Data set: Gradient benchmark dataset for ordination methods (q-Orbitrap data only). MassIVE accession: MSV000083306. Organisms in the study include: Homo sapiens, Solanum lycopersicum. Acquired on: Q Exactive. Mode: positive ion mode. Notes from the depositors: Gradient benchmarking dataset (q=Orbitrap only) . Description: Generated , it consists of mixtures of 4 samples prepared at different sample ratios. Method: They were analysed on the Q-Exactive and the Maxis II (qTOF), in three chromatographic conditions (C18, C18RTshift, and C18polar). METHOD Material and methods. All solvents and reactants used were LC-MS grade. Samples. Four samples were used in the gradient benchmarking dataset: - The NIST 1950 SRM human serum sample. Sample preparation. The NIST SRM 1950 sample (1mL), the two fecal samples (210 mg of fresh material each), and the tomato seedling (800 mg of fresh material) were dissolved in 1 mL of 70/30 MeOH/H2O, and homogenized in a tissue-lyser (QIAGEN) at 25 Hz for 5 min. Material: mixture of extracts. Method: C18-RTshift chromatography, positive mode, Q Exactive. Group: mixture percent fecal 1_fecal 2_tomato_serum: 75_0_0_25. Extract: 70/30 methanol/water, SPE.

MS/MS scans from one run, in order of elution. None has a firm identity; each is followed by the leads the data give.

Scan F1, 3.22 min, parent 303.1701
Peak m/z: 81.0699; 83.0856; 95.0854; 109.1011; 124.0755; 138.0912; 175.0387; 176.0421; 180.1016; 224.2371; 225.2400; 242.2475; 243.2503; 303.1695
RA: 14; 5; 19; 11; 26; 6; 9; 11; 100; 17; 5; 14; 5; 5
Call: Tentative composition C17H23N2O3+. (p = 0.69).
Peaks: 81.0699: C6H9+ | 83.0856: C6H11+ | 95.0854: C7H11+ | 109.1011: C8H13+ | 124.0755: C7H10NO+ | 138.0912: C8H12NO+ | 175.0387: C10H7O3+ | 180.1016: C10H14NO2+ | 303.1695: C17H23N2O3+ precursor

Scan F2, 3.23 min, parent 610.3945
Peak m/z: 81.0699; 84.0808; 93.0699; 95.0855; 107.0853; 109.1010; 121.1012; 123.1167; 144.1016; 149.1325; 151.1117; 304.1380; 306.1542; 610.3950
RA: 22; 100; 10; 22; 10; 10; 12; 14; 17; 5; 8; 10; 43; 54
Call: Tentative composition C33H56NO9+. (p = 0.54).
Peaks: 81.0699: C6H9+ | 84.0808: C5H10N+ | 93.0699: C7H9+ | 95.0855: C7H11+ | 107.0853: C8H11+ | 109.1010: C8H13+ | 144.1016: C7H14NO2+ | 149.1325: C11H17+ | 151.1117: C10H15O+ | 304.1380: C13H22NO7+ | 306.1542: C13H24NO7+ | 610.3950: C33H56NO9+ precursor

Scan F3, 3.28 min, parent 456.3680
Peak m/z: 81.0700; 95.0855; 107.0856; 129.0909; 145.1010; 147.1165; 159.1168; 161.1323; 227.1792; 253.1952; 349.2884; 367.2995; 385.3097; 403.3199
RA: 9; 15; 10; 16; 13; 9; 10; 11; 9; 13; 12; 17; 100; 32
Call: Tentatively CC(O)C(O)CCC(C)C1CCC2C3C(O)CC4CC(O)CCC4(C)C3CC(O)C12C or a related isomer (C26H46O5, [M+NH4]+). Likely class: Steroids and steroid derivatives. (p = 0.52).
Chance of each structure for C26H46O5 [M+NH4]+: CC(O)C(O)CCC(C)C1CCC2C3C(O)CC4CC(O)CCC4(C)C3CC(O)C12C, p=0.11 | CC(CCC(O)CCO)C1CCC2C3C(O)CC4CC(O)CCC4(C)C3CC(O)C12C, p=0.11 | other, p=0.78
Peaks: 81.0700: C6H9+ | 95.0855: C7H11+ | 107.0856: C8H11+ | 129.0909: C7H13O2+ | 145.1010: C11H13+ | 147.1165: C11H15+ | 159.1168: C12H15+ | 161.1323: C12H17+ | 227.1792: C17H23+ | 367.2995: C26H39O+ (loss of H11NO4) | 385.3097: C26H41O2+ (loss of H9NO3) | 403.3199: C26H43O3+ (loss of 2 H2O + NH3)

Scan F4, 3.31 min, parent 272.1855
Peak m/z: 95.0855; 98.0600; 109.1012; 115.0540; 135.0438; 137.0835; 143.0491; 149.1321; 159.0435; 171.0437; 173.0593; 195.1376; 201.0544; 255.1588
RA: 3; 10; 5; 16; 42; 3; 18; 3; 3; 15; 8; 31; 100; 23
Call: Ion C14H26NO4+, likely [M+NH4]+ of C14H22O4; structure open. (p = 0.79).
Peaks: 109.1012: C8H13+ | 115.0540: C9H7+ | 135.0438: C8H7O2+ | 143.0491: C10H7O+ | 195.1376: C12H19O2+ (loss of C2H7NO2) | 255.1588: C14H23O4+ (loss of NH3)

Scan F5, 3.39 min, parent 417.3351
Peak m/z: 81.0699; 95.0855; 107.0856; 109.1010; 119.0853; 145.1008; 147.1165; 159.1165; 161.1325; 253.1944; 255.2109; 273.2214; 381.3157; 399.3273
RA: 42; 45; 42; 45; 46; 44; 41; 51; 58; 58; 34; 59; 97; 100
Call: Ion formula C27H45O3+; adduct and structure open. Likely class: Steroids and steroid derivatives. (p = 0.99).
Peaks: 81.0699: C6H9+ | 95.0855: C7H11+ | 107.0856: C8H11+ | 109.1010: C8H13+ | 119.0853: C9H11+ | 145.1008: C11H13+ | 147.1165: C11H15+ | 159.1165: C12H15+ | 161.1325: C12H17+ | 255.2109: C19H27+ | 273.2214: C19H29O+ | 381.3157: C27H41O+ (loss of 2 H2O)

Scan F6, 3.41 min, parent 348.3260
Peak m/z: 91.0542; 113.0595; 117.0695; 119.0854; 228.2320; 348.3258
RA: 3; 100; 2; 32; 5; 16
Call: Ion formula C23H42NO+; adduct and structure open. A better scan would help confirm this. Much of the strong signal is not assigned to this ion.

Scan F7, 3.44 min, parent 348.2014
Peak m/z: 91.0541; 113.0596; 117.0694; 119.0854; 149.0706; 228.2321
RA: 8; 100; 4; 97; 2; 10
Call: Tentative composition C16H30NO7+. (p = 0.79).
Peaks: 91.0541: C7H7+ | 113.0596: C6H9O2+ | 117.0694: C9H9+ | 119.0854: C9H11+

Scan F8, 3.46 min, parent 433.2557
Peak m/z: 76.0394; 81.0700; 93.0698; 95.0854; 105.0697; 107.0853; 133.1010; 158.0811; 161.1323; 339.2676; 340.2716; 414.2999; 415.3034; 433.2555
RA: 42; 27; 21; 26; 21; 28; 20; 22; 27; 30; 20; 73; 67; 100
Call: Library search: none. No formula scored well. Small ions: 161.1323 C12H17+, 158.0811 C7H12NO3+, 107.0853 C8H11+, 105.0697 C8H9+, 95.0854 C7H11+, 93.0698 C7H9+, 81.0700 C6H9+, 76.0394 C2H6NO2+.

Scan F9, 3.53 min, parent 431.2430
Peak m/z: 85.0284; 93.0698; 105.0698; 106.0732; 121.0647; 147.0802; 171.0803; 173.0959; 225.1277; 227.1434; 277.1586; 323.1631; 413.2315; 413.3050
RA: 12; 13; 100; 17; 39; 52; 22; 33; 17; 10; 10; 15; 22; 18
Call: Likely Budesonide, CCCC1OC2CC3C4CCC5=CC(=O)C=CC5(C)C4C(O)CC3(C)C2(C(=O)CO)O1 or a close isomer (C25H34O6, [M+H]+). Likely class: Steroids and steroid derivatives. (p = 0.87).
Chance of each structure for C25H34O6 [M+H]+: Budesonide, CCCC1OC2CC3C4CCC5=CC(=O)C=CC5(C)C4C(O)CC3(C)C2(C(=O)CO)O1, p=0.20 | CCCC1OCC2(O)C(=O)C3(C)CC(O)C4C(CCC5=CC(=O)C=CC54C)C3CC2O1, p=0.11 | CCCC1OC2CC3C4CCC5=CC(=O)C=CC5(C)C4C(O)CC3(C)C(=O)C2(CO)O1, p=0.08 | CCCC1OC2(CC3C4CCC5=CC(=O)C=CC5(C)C4C(O)CC3(C)C2C(=O)CO)O1, p=0.07 | CC12C=CC(=O)C=C1CCC1C2C(O)CC2(C)C1CC1OCCCCOC12C(=O)CO, p=0.04 | other, p=0.50
Peaks: 85.0284: C4H5O2+ | 93.0698: C7H9+ | 105.0698: C8H9+ | 121.0647: C8H9O+ | 147.0802: C10H11O+ | 171.0803: C12H11O+ | 173.0959: C12H13O+ | 225.1277: C16H17O+ | 227.1434: C16H19O+ | 413.2315: C25H33O5+ (loss of H2O)

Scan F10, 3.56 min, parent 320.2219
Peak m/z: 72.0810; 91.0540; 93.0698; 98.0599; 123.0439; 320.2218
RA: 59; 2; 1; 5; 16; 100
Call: Tentatively 9-(3,4-dihydroxyphenyl)-1-pyrrolidin-1-ylnonan-1-one, O=C(CCCCCCCCc1ccc(O)c(O)c1)N1CCCC1 or a related isomer (C19H29NO3, [M+H]+). Likely class: Phenols. (p = 0.52).
Chance of each structure for C19H29NO3 [M+H]+: 9-(3,4-dihydroxyphenyl)-1-pyrrolidin-1-ylnonan-1-one, O=C(CCCCCCCCc1ccc(O)c(O)c1)N1CCCC1, p=0.30 | other, p=0.70
Peaks: 72.0810: C4H10N+ | 98.0599: C5H8NO+ | 123.0439: C7H7O2+ | 320.2218: C19H30NO3+ precursor

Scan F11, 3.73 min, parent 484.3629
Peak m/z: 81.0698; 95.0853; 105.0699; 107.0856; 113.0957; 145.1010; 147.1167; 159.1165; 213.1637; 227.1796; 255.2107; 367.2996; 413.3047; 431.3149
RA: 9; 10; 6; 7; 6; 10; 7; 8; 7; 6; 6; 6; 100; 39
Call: Ion C27H50NO6+, likely [M+NH4]+ of C27H46O6; structure open. (p = 0.96).
Chance of each structure for C27H46O6 [M+NH4]+: CC(CCC(O)C(C)C(=O)O)C1CCC2C3C(O)CC4CC(O)CCC4(C)C3CC(O)C12C, p=0.16 | CC(CCCC(CO)C(=O)O)C1CCC2C3C(O)CC4CC(O)CCC4(C)C3CC(O)C12C, p=0.15 | CC(CC(O)CC(C)C1CCC2C3C(O)CC4CC(O)CCC4(C)C3CC(O)C12C)C(=O)O, p=0.09 | CC(CCCC(C)C1CCC2C3C(O)C(O)C4CC(O)CCC4(C)C3CC(O)C12C)C(=O)O, p=0.04 | CC(CCC(O)C(C)C1CCC2C3C(O)CC4CC(O)CCC4(C)C3CC(O)C12C)C(=O)O, p=0.03 | other, p=0.53
Peaks: 81.0698: C6H9+ | 95.0853: C7H11+ | 105.0699: C8H9+ | 107.0856: C8H11+ | 113.0957: C7H13O+ | 145.1010: C11H13+ | 147.1167: C11H15+ | 159.1165: C12H15+ | 213.1637: C16H21+ | 227.1796: C17H23+ | 255.2107: C19H27+ | 367.2996: C26H39O+ | 413.3047: C27H41O3+ (loss of H9NO3) | 431.3149: C27H43O4+ (loss of 2 H2O + NH3)

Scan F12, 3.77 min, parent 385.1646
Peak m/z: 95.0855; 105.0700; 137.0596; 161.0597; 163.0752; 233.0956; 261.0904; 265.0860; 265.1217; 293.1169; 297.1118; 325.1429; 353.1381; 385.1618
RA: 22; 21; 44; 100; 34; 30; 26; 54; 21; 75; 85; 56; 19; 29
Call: Tentatively COc1cc(-c2oc3c(OC)cc(CCCOC(C)=O)cc3c2C)ccc1O or a related isomer (C22H24O6, [M+H]+). (p = 0.51).
Chance of each structure for C22H24O6 [M+H]+: COc1cc(-c2oc3c(OC)cc(CCCOC(C)=O)cc3c2C)ccc1O, p=0.39 | other, p=0.61
Peaks: 95.0855: C7H11+ | 105.0700: C8H9+ | 137.0596: C8H9O2+ | 161.0597: C10H9O2+ | 163.0752: C10H11O2+ | 233.0956: C17H13O+ | 265.0860: C17H13O3+ | 265.1217: C18H17O2+ | 293.1169: C19H17O3+ (loss of C3H8O3) | 297.1118: C18H17O4+ (loss of C4H8O2) | 325.1429: C20H21O4+ (loss of C2H4O2) | 353.1381: C21H21O5+ (loss of CH4O) | 385.1618: C22H25O6+ precursor

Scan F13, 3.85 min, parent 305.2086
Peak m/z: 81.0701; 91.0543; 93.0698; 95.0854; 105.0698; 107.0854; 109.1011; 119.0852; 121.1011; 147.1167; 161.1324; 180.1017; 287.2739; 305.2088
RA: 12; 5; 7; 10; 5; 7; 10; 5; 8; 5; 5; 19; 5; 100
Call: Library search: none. No formula scored well. Small ions: 109.1011 C8H13+, 107.0854 C8H11+, 105.0698 C8H9+, 95.0854 C7H11+, 93.0698 C7H9+, 91.0543 C7H7+, 81.0701 C6H9+.

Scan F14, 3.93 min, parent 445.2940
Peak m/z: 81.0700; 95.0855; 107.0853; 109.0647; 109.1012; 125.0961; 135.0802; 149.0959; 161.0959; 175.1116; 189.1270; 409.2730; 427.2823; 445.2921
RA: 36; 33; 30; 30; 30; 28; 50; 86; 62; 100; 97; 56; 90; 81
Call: Ion C27H41O5+, likely [M+H]+ of C27H40O5; structure open. (p = 0.82).
Peaks: 81.0700: C6H9+ | 95.0855: C7H11+ | 107.0853: C8H11+ | 109.0647: C7H9O+ | 109.1012: C8H13+ | 125.0961: C8H13O+ | 135.0802: C9H11O+ | 149.0959: C10H13O+ | 161.0959: C11H13O+ | 175.1116: C12H15O+ | 189.1270: C13H17O+ | 409.2730: C27H37O3+ (loss of 2 H2O) | 445.2921: C27H41O5+ precursor

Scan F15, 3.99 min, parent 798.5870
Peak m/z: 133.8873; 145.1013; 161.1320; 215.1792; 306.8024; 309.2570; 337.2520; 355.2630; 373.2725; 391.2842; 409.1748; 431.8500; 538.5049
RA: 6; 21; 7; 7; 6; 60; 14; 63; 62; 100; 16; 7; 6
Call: [2M+NH4]+ of C24H38O4; best candidate, uncertain: 12-Ketolithocholic acid, CC(CCC(=O)O)C1CCC2C3CCC4CC(O)CCC4(C)C3CC(=O)C12C. Another ion of the same compound would help confirm this. (p = 0.51).
Peaks: 145.1013: C11H13+ | 161.1320: C12H17+ | 215.1792: C16H23+ | 309.2570: C23H33+ | 337.2520: C24H33O+ | 355.2630: C24H35O2+ | 373.2725: C24H37O3+ | 391.2842: C24H39O4+

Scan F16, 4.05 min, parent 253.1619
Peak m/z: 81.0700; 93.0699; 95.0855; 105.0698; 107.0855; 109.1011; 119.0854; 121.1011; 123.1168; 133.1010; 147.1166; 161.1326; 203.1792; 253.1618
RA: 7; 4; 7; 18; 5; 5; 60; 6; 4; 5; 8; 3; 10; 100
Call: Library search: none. Formula candidates: C15H25OS+, score 0.69. Assuming C15H25OS+: assigned ions: 203.1792 C15H23+, 161.1326 C12H17+, 147.1166 C11H15+, 119.0854 C9H11+, 109.1011 C8H13+, 107.0855 C8H11+, 105.0698 C8H9+, 95.0855 C7H11+, 93.0699 C7H9+, 81.0700 C6H9+.

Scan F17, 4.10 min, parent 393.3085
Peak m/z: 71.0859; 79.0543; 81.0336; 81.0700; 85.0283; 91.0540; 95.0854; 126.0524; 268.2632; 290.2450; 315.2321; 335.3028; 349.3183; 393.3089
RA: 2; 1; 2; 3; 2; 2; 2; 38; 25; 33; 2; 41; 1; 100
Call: Tentatively Myristamidopropyl betaine, CCCCCCCCCCCCCC(=O)NCCC[N+](C)(C)CC(=O)[O-] or a related isomer (C21H42N2O3, [M+Na]+). (p = 0.66).
Chance of each structure for C21H42N2O3 [M+Na]+: Myristamidopropyl betaine, CCCCCCCCCCCCCC(=O)NCCC[N+](C)(C)CC(=O)[O-], p=0.66 | other, p=0.34
Peaks: 71.0859: C5H11+ | 81.0336: C5H5O+ | 81.0700: C6H9+ | 95.0854: C7H11+ | 126.0524: C4H9NNaO2+ | 268.2632: C17H34NO+ | 290.2450: C17H33NNaO+ | 335.3028: C19H40N2NaO+ (loss of C2H2O2) | 393.3089: C21H42N2NaO3+ precursor

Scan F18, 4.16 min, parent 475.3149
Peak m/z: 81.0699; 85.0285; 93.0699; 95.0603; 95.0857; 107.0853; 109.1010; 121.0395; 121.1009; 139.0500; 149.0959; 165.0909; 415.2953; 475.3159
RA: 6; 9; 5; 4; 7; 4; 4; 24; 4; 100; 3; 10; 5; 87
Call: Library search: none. Formula candidates: C27H43N2O5+, score 0.12. Small ions: 139.0500 C6H7N2O2+, 95.0857 C7H11+, 93.0699 C7H9+, 85.0285 C4H5O2+, 81.0699 C6H9+.

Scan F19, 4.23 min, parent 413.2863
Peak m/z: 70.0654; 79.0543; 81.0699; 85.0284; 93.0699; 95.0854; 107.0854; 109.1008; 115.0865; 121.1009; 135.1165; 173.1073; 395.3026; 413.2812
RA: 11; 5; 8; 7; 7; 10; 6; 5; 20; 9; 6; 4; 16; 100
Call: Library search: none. No formula scored well. Small ions: 173.1073 C11H13N2+, 115.0865 C5H11N2O+, 109.1008 C8H13+, 107.0854 C8H11+, 95.0854 C7H11+, 93.0699 C7H9+, 85.0284 C4H5O2+, 81.0699 C6H9+, 79.0543 C6H7+, 70.0654 C4H8N+.

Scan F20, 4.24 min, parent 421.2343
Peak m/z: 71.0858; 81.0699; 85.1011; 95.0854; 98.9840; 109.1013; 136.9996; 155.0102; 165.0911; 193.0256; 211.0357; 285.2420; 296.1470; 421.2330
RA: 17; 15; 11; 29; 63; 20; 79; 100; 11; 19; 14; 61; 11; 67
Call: Likely the lipid LPG 14:0 (C20H41O9P, [M+H-2H2O]+). (p = 0.73).
Peaks: 71.0858: C5H11+ | 81.0699: C6H9+ | 85.1011: C6H13+ | 95.0854: C7H11+ | 98.9840: H4O4P+ | 109.1013: C8H13+ | 136.9996: C3H6O4P+ | 155.0102: C3H8O5P+ | 165.0911: C10H13O2+ | 193.0256: C6H10O5P+ | 211.0357: C6H12O6P+ | 285.2420: C17H33O3+ | 421.2330: C20H38O7P+ precursor

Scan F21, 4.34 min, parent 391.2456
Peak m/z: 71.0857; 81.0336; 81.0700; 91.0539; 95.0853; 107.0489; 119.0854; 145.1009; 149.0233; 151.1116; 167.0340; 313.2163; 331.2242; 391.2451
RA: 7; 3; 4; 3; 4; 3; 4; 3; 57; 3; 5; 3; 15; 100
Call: Tentative composition C21H36NaO5+. (p = 0.87).
Peaks: 71.0857: C5H11+ | 81.0336: C5H5O+ | 81.0700: C6H9+ | 91.0539: C7H7+ | 95.0853: C7H11+ | 107.0489: C7H7O+ | 119.0854: C9H11+ | 145.1009: C11H13+ | 149.0233: C8H5O3+ | 151.1116: C10H15O+ | 167.0340: C8H7O4+ | 313.2163: C21H29O2+ (loss of H7NaO3) | 331.2242: C19H32NaO3+ (loss of C2H4O2) | 391.2451: C21H36NaO5+ precursor

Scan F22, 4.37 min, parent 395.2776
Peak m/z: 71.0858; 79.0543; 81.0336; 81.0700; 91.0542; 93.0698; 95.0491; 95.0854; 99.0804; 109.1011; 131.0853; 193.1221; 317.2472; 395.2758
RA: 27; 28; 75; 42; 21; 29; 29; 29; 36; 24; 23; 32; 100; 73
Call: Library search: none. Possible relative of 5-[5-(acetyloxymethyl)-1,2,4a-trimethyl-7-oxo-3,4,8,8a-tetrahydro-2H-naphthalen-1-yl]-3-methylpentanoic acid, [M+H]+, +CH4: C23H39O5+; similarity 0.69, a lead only. No formula scored well. Small ions: 131.0853 C10H11+, 109.1011 C8H13+, 99.0804 C6H11O+, 95.0854 C7H11+, 95.0491 C6H7O+, 93.0698 C7H9+, 91.0542 C7H7+, 81.0700 C6H9+, 81.0336 C5H5O+, 79.0543 C6H7+, 71.0858 C5H11+.

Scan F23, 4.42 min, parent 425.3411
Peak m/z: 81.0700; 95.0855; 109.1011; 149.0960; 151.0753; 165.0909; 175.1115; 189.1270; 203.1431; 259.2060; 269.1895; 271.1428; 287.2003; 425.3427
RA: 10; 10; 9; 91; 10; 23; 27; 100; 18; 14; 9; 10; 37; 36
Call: Tentatively alpha-Tocotrienol, CC(C)=CCCC(C)=CCCC(C)=CCCC1(C)CCc2c(C)c(O)c(C)c(C)c2O1 or a related isomer (C29H44O2, [M+H]+). Likely class: Prenol lipids. (p = 0.51).
Chance of each structure for C29H44O2 [M+H]+: alpha-Tocotrienol, CC(C)=CCCC(C)=CCCC(C)=CCCC1(C)CCc2c(C)c(O)c(C)c(C)c2O1, p=0.27 | CC(=CCCC(C)=CCCC(C)=CCCC1(C)CCc2c(C)cc(C)c(C)c2O1)CO (in silico), p=0.10 | other, p=0.63
Peaks: 81.0700: C6H9+ | 95.0855: C7H11+ | 109.1011: C8H13+ | 149.0960: C10H13O+ | 151.0753: C9H11O2+ | 165.0909: C10H13O2+ | 175.1115: C12H15O+ | 189.1270: C13H17O+ | 203.1431: C14H19O+ | 259.2060: C18H27O+ | 269.1895: C19H25O+ | 287.2003: C19H27O2+ | 425.3427: C29H45O2+ precursor

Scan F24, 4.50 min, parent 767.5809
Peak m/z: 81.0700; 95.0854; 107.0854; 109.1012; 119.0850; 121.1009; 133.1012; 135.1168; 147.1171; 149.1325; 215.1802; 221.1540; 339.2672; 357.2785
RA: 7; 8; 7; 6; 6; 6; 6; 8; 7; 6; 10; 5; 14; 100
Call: Tentatively CC(CCC(=O)OC1CCC2(C)C(CCC3C2CC(O)C2(C)C(C(C)CCC(=O)O)CCC32)C1)C1CCC2C3CCC4CC(O)CCC4(C)C3CC(O)C12C or a related isomer (C48H78O7, [M+H]+). Likely class: Steroids and steroid derivatives. (p = 0.51).
Peaks: 81.0700: C6H9+ | 95.0854: C7H11+ | 107.0854: C8H11+ | 109.1012: C8H13+ | 119.0850: C9H11+ | 147.1171: C11H15+ | 149.1325: C11H17+ | 215.1802: C16H23+ | 221.1540: C14H21O2+ | 339.2672: C24H35O+ | 357.2785: C24H37O2+

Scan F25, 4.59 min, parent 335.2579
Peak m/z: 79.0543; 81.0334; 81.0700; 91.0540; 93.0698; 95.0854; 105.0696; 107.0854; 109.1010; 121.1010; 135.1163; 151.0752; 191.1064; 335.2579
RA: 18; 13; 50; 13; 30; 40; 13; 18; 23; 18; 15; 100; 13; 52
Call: A weak lead: MG 18:3, C21H36O4, [M+H-H2O]+. (p = 0.66).
Peaks: 79.0543: C6H7+ | 81.0334: C5H5O+ | 81.0700: C6H9+ | 91.0540: C7H7+ | 93.0698: C7H9+ | 95.0854: C7H11+ | 105.0696: C8H9+ | 107.0854: C8H11+ | 109.1010: C8H13+ | 151.0752: C9H11O2+ | 191.1064: C12H15O2+ | 335.2579: C21H35O3+ precursor

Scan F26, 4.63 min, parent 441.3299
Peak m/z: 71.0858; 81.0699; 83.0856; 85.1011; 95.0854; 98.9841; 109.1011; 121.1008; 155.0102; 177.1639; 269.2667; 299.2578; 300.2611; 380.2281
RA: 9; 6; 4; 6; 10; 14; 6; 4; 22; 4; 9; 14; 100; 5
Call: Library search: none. No formula scored well. Small ions: 109.1011 C8H13+, 95.0854 C7H11+, 85.1011 C6H13+, 81.0699 C6H9+, 71.0858 C5H11+.

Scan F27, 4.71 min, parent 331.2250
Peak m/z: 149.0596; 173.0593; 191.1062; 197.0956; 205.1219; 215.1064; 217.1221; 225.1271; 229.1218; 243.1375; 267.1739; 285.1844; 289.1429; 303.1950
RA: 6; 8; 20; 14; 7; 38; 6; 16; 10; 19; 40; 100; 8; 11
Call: Tentative composition C19H32NaO3+. Another ion of the same compound would help confirm this.

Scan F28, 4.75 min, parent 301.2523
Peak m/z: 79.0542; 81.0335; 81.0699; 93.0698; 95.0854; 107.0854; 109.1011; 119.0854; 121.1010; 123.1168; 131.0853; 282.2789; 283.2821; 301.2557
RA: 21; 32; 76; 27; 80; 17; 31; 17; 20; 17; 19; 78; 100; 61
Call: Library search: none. No formula scored well. Small ions: 131.0853 C10H11+, 119.0854 C9H11+, 109.1011 C8H13+, 107.0854 C8H11+, 95.0854 C7H11+, 93.0698 C7H9+, 81.0699 C6H9+, 81.0335 C5H5O+, 79.0542 C6H7+.

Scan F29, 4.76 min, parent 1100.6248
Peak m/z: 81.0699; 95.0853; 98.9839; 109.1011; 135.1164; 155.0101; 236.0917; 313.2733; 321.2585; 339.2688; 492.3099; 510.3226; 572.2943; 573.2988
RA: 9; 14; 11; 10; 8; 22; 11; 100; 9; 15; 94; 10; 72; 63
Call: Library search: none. No formula scored well. Small ions: 109.1011 C8H13+, 95.0853 C7H11+, 81.0699 C6H9+.
